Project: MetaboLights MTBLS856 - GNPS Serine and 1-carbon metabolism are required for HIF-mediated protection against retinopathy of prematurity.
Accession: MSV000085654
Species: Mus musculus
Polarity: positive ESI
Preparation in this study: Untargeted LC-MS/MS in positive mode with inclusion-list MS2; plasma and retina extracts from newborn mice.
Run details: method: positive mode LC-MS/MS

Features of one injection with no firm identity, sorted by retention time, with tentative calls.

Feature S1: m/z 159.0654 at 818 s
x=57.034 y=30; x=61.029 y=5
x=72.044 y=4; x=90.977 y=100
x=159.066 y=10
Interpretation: Ion formula C7H11O4+; adduct and structure open. A better scan would help confirm this. Some main peaks are unassigned, so the spectrum may be mixed.

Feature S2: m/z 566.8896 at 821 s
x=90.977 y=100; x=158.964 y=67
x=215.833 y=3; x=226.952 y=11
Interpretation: Reads as inorganic or metal-containing ion.

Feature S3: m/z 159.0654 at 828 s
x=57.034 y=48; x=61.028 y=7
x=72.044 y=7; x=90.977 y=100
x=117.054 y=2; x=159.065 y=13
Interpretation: Ion formula C7H11O4+; adduct and structure open. A better scan would help confirm this. Some main peaks are unassigned, so the spectrum may be mixed.
